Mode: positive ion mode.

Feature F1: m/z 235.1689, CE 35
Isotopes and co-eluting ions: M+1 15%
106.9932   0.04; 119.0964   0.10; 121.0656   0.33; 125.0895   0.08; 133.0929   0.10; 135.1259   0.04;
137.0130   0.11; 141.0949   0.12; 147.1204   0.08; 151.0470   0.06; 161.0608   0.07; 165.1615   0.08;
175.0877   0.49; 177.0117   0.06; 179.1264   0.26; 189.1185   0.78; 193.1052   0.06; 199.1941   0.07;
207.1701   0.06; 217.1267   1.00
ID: Ion formula probably C15H23O2+. A better scan would help confirm this. Some main peaks are unassigned, so the spectrum may be mixed. Retention time: 5417 s.

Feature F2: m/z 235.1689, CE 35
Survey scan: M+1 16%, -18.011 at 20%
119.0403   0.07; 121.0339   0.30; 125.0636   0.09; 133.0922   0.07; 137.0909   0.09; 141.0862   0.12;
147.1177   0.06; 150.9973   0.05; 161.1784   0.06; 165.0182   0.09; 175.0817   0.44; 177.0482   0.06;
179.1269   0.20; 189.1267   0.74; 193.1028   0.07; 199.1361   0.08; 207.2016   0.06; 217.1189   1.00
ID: Ion formula probably C15H23O2+. Some main peaks are unassigned, so the spectrum may be mixed. Retention time: 5419 s.

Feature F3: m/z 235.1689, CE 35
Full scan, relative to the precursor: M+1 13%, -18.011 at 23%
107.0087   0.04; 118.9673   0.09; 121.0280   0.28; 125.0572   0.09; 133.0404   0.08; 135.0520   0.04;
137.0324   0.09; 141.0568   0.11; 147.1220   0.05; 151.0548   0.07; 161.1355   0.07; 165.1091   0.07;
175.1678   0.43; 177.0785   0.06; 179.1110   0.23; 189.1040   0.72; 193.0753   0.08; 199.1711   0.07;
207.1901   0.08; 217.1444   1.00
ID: Ion formula probably C15H23O2+. A better scan would help confirm this. Some main peaks are unassigned, so the spectrum may be mixed. Retention time: 5420 s.

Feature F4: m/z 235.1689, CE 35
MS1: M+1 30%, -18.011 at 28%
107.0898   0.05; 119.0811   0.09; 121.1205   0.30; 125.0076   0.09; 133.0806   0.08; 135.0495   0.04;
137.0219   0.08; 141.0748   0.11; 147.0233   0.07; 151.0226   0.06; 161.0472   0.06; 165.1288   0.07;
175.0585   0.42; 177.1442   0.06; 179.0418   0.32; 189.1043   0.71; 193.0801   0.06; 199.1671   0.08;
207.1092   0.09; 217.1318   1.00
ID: Ion formula probably C15H23O2+. A better scan would help confirm this. Some main peaks are unassigned, so the spectrum may be mixed. Retention time: 5424 s.

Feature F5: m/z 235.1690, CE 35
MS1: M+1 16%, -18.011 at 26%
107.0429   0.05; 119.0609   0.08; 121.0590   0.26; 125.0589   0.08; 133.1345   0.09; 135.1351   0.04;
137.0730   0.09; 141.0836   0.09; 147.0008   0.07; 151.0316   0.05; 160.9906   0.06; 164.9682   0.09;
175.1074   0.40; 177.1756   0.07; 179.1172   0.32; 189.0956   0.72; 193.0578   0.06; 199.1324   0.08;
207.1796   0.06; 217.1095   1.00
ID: Ion formula probably C15H23O2+. A better scan would help confirm this. Some main peaks are unassigned, so the spectrum may be mixed. Retention time: 5426 s.

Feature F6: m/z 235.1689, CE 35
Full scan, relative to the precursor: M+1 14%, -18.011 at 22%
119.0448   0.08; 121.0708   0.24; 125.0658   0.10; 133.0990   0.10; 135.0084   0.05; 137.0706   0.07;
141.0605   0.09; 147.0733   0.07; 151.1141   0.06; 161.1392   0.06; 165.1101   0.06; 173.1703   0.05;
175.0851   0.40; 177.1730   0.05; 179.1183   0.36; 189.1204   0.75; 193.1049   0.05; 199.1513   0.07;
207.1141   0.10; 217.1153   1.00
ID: Ion formula probably C15H23O2+. A better scan would help confirm this. Some main peaks are unassigned, so the spectrum may be mixed. Retention time: 5428 s.

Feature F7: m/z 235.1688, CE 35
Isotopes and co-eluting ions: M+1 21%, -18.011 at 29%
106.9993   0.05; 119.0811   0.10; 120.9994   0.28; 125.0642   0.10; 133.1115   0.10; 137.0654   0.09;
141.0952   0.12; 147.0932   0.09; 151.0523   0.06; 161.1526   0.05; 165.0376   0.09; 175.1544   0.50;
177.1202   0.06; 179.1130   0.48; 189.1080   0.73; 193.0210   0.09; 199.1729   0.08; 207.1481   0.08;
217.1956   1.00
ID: Ion formula probably C15H23O2+. A better scan would help confirm this. Some main peaks are unassigned, so the spectrum may be mixed. Retention time: 5429 s.

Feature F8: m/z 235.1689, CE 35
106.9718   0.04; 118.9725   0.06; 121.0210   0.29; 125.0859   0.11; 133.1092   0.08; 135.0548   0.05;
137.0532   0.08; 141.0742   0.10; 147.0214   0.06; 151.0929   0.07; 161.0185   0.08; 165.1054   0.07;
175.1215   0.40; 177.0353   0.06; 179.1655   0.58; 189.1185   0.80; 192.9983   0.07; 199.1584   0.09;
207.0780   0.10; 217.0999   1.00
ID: Ion formula probably C15H23O2+. A better scan would help confirm this. Some main peaks are unassigned, so the spectrum may be mixed. The spectrum may be mixed. Retention time: 5432 s.

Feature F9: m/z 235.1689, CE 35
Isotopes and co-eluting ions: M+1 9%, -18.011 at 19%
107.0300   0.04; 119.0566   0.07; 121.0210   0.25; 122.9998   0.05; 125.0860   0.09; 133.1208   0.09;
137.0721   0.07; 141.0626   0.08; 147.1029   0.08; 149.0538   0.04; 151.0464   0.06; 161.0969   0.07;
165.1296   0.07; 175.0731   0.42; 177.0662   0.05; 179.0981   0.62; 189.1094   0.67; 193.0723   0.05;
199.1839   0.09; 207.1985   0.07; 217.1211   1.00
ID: Ion formula probably C15H23O2+. A better scan would help confirm this. Some main peaks are unassigned, so the spectrum may be mixed. Retention time: 5433 s.

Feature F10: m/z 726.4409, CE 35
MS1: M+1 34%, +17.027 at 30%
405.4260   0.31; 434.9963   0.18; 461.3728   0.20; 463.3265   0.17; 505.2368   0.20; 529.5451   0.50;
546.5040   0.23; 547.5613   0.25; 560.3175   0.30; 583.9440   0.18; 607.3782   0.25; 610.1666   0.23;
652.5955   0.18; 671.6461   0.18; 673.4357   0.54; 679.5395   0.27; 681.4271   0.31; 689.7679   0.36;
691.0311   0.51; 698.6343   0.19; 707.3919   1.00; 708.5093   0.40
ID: Ion formula probably C38H64NO12+. This ion alone may not settle the call. Some main peaks are unassigned, so the spectrum may be mixed. Retention time: 5434 s.

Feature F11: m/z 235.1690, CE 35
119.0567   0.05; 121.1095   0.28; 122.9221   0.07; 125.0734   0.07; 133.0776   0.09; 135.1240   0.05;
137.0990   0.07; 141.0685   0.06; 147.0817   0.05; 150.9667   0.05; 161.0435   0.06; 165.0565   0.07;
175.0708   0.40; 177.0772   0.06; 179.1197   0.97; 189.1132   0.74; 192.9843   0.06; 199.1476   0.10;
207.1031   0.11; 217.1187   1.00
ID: Ion formula probably C15H23O2+. A better scan would help confirm this. Some main peaks are unassigned, so the spectrum may be mixed. The spectrum may be mixed. Retention time: 5436 s.

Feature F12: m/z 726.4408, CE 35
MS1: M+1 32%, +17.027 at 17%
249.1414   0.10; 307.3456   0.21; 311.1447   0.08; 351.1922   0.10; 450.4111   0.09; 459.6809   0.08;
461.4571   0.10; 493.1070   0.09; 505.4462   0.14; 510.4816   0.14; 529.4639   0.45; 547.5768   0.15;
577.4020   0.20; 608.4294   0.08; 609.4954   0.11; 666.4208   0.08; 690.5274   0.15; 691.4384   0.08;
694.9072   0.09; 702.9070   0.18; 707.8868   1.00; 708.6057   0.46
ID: Ion formula probably C38H64NO12+. This ion alone may not settle the call. Some main peaks are unassigned, so the spectrum may be mixed. Retention time: 5437 s.

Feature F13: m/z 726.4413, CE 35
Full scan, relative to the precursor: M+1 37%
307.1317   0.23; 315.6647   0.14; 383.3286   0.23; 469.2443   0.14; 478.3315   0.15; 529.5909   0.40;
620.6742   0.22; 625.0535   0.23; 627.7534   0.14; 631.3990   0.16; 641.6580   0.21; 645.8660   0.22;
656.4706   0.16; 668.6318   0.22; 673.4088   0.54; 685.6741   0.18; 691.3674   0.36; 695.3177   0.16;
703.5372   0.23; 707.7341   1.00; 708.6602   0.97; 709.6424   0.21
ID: Ion formula probably C38H64NO12+. This ion alone may not settle the call. Some main peaks are unassigned, so the spectrum may be mixed. Retention time: 5439 s.

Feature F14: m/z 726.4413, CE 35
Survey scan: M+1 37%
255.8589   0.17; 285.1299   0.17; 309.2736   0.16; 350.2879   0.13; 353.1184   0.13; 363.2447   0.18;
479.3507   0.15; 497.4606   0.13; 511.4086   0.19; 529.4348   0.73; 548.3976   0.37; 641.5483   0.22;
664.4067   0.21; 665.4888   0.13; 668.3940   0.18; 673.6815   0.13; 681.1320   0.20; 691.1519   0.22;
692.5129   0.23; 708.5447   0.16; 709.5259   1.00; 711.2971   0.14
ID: Ion formula probably C38H64NO12+. This ion alone may not settle the call. Some main peaks are unassigned, so the spectrum may be mixed. Retention time: 5440 s.

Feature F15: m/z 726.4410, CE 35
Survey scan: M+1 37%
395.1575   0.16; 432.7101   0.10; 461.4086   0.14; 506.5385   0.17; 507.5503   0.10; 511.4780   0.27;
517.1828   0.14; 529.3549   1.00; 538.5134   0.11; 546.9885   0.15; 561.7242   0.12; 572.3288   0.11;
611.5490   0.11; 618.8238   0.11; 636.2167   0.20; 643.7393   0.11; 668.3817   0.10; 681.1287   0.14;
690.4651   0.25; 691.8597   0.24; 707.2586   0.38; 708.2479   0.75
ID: Ion formula probably C38H64NO12+. Some main peaks are unassigned, so the spectrum may be mixed. Retention time: 5441 s.

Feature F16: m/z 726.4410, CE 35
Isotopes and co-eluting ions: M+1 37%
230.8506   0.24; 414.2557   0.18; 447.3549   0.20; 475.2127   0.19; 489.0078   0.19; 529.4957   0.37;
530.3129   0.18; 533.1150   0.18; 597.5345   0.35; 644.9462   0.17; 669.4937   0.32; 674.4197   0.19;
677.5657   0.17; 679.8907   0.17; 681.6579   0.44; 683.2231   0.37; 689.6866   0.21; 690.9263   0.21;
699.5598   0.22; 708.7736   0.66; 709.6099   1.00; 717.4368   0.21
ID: Ion formula probably C38H64NO12+. This ion alone may not settle the call. Some main peaks are unassigned, so the spectrum may be mixed. Retention time: 5442 s.

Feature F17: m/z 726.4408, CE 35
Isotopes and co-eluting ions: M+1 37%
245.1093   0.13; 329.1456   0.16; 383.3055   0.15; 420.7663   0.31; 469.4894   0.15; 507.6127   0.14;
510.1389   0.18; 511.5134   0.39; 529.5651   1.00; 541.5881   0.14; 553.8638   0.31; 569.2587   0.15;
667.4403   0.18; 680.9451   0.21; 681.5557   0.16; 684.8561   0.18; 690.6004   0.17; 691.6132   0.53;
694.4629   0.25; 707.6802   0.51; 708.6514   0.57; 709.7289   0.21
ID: Ion formula probably C38H64NO12+. This ion alone may not settle the call. Some main peaks are unassigned, so the spectrum may be mixed. Retention time: 5443 s.

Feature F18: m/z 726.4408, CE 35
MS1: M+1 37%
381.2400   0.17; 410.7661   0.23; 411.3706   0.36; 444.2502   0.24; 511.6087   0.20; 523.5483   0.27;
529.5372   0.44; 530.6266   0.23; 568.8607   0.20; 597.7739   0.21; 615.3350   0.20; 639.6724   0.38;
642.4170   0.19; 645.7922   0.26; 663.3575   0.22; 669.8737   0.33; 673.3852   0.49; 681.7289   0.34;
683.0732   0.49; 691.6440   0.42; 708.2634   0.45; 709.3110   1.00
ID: Ion formula probably C38H64NO12+. This ion alone may not settle the call. Some main peaks are unassigned, so the spectrum may be mixed. Retention time: 5444 s.

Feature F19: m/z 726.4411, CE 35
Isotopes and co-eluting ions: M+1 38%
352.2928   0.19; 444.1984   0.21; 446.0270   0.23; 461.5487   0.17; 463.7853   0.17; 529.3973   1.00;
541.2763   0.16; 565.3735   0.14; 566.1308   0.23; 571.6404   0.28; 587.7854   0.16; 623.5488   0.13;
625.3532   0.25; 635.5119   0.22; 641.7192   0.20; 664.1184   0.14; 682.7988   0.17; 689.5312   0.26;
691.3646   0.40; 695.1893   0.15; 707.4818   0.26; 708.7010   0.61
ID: Ion formula probably C38H64NO12+. This ion alone may not settle the call. Some main peaks are unassigned, so the spectrum may be mixed. Retention time: 5445 s.

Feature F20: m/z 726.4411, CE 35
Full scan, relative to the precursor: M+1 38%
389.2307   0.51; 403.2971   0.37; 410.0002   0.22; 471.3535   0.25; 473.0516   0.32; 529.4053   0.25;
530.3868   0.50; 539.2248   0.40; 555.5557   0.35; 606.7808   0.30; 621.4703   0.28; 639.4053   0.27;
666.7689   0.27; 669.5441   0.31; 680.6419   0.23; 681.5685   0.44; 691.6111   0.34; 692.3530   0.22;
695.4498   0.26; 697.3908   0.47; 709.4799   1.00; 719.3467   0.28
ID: Ion formula probably C38H64NO12+. This ion alone may not settle the call. Some main peaks are unassigned, so the spectrum may be mixed. Retention time: 5446 s.

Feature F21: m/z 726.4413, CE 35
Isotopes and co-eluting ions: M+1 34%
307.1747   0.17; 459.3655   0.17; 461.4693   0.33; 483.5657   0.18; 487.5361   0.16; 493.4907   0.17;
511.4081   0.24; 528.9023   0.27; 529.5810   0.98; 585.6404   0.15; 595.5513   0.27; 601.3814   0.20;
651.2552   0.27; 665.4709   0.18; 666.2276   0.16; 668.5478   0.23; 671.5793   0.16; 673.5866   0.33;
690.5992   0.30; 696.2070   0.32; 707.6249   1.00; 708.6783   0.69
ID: Ion formula probably C38H64NO12+. This ion alone may not settle the call. Some main peaks are unassigned, so the spectrum may be mixed. Retention time: 5447 s.

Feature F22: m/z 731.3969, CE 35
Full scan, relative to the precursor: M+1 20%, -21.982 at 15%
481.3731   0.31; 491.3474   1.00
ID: Ion formula probably C38H60NaO12+. A better scan would help confirm this. Retention time: 5448 s.

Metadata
Listed for the study as a whole: Petroselinum crispum, blank sample
Mass spectrometer: LTQ-FT (Thermo Fisher Scientific)
Sample metadata: treatment: cultivation shelf grown, 15N labeled; organism: Petroselinum crispum; tissue: shoot
Data set: LC-MS analysis of parsley
